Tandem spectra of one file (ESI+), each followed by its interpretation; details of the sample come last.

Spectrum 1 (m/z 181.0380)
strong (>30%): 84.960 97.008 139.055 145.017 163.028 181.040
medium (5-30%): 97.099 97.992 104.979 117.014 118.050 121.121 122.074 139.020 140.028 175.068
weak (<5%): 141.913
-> Probably not a sample metabolite as such: calcium adduct ion, CaC5H12NO2Na+. Confidence 0.79. RT 4.4 min.

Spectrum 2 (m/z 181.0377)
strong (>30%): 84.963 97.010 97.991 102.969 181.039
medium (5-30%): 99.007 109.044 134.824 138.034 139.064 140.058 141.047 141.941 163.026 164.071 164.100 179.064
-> Probably not a sample metabolite as such: calcium adduct ion, CaC5H12NO2Na+. A better scan would help confirm this. Confidence 0.77. RT 4.4 min.

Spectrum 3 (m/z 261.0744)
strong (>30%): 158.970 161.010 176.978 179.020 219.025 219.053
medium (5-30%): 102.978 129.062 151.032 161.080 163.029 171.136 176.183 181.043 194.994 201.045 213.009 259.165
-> Reads as metal adduct ion. A better scan would help confirm this. Confidence 0.67. RT 4.4 min.

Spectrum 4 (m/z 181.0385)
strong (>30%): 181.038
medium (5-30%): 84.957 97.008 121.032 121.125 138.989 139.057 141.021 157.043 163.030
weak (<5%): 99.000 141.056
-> Probably not a sample metabolite as such: calcium adduct ion, CaC5H12NO2Na+. Confidence 0.79. RT 4.5 min.

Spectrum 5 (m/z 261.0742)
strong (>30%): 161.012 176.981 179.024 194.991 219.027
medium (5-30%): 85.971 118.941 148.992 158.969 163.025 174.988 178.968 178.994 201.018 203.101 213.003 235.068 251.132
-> Reads as metal adduct ion. Confidence 0.70. RT 4.5 min.

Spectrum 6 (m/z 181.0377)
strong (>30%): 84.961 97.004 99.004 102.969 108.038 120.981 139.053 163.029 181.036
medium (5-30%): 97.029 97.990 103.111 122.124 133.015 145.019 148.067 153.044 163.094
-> Probably not a sample metabolite as such: calcium adduct ion, CaC5H12NO2Na+. A better scan would help confirm this. Confidence 0.77. RT 4.6 min.

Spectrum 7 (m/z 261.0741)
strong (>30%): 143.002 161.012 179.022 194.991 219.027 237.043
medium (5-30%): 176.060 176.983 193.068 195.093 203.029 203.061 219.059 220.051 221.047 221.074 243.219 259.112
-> Reads as metal adduct ion. Confidence 0.70. RT 4.6 min.

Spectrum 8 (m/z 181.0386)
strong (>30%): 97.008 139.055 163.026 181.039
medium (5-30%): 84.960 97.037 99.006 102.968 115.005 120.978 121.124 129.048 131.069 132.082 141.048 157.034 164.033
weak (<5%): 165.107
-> Probably not a sample metabolite as such: calcium adduct ion, CaC5H12NO2Na+. Confidence 0.79. RT 4.6 min.

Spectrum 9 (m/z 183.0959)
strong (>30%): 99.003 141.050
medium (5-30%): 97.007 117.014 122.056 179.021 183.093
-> Tentative formulas, best first: C9H15N2S+ (score 0.09, explains 54%). Neutral losses: C3H6 to 141.050. RT 4.7 min.

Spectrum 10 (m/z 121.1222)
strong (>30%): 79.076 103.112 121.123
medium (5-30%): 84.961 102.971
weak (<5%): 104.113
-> Neutral losses: H2O to 103.112, C3H6 to 79.076. Low-mass fragments fit 103.112 C6H15O+. RT 4.7 min.

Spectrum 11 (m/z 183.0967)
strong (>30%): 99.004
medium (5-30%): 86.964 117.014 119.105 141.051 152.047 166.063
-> Neutral losses: C3H6 to 141.051. Low-mass fragments fit 119.105 C6H15O2+. RT 4.8 min.

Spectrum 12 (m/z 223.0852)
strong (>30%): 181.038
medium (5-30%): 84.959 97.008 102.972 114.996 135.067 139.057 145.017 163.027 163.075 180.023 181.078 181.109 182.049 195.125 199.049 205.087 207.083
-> Reads as metal adduct ion. Confidence 0.83. RT 4.8 min.

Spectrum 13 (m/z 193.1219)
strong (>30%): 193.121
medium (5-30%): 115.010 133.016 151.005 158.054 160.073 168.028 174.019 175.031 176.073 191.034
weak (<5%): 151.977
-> Best ion formula, uncertain: C12H17O2+. May be an in-source fragment. RT 4.8 min.

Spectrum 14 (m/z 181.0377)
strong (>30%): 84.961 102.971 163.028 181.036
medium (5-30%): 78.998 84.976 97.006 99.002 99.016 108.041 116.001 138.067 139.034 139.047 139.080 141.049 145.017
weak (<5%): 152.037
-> Neutral losses: H2O to 163.028, 2 H2O to 145.017. RT 5.1 min.

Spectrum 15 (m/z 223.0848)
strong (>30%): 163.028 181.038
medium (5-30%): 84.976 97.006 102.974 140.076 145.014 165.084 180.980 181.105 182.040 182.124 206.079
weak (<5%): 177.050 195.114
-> Reads as metal adduct ion. Confidence 0.83. RT 5.4 min.

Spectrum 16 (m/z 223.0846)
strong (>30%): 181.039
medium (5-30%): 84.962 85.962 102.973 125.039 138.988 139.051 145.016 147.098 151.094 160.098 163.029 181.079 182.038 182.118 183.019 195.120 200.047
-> Reads as metal adduct ion. Confidence 0.83. RT 5.5 min.

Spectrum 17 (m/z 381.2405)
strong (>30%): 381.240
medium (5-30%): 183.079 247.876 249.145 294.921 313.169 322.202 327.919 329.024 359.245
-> Best ion formula, uncertain: C23H34NaO3+. This ion alone may not settle the call. RT 5.5 min.

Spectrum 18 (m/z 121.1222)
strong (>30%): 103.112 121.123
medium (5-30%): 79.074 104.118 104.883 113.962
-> Neutral losses: H2O to 103.112. Low-mass fragments fit 104.118 C4H14N3+, 103.112 C6H15O+. RT 5.9 min.

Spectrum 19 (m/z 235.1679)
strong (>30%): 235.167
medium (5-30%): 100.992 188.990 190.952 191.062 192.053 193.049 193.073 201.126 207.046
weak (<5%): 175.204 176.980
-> Best ion formula, uncertain: C15H23O2+. A better scan would help confirm this. Much of the strong signal is not assigned to this ion. RT 5.9 min.

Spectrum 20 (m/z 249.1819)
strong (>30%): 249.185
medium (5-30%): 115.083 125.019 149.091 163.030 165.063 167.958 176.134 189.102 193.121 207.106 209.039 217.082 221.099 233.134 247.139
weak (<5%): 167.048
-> Best ion formula, uncertain: C16H25O2+. A better scan would help confirm this. RT 5.9 min.

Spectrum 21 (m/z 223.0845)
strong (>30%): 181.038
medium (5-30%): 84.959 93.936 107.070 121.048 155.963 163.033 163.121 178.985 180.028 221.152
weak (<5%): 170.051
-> Reads as metal adduct ion. A better scan would help confirm this. Confidence 0.81. RT 6.0 min.

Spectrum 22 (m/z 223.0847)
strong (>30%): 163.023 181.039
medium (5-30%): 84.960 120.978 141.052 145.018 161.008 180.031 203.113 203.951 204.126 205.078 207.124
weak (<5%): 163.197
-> Reads as metal adduct ion. Confidence 0.83. RT 6.0 min.

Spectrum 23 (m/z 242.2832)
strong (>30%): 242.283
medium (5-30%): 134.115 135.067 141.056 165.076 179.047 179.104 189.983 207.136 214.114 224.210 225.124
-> Best ion formula, uncertain: C16H36N+. A better scan would help confirm this. Much of the strong signal is not assigned to this ion. RT 6.0 min.

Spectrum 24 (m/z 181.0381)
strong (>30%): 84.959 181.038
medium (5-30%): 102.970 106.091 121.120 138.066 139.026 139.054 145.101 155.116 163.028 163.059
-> Neutral losses: H2O to 163.028, C2H2O to 139.026. RT 6.4 min.

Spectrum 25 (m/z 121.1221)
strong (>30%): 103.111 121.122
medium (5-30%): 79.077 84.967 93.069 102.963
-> Neutral losses: H2O to 103.111. Low-mass fragments fit 103.111 C6H15O+. RT 6.4 min.

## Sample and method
Mass spectrometer: maXis
Study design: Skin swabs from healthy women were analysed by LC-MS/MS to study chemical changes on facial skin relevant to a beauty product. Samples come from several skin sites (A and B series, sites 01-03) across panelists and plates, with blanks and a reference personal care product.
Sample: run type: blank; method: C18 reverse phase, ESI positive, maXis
Data set: Shiseido skin samples
Tags: skin, beauty products
Repository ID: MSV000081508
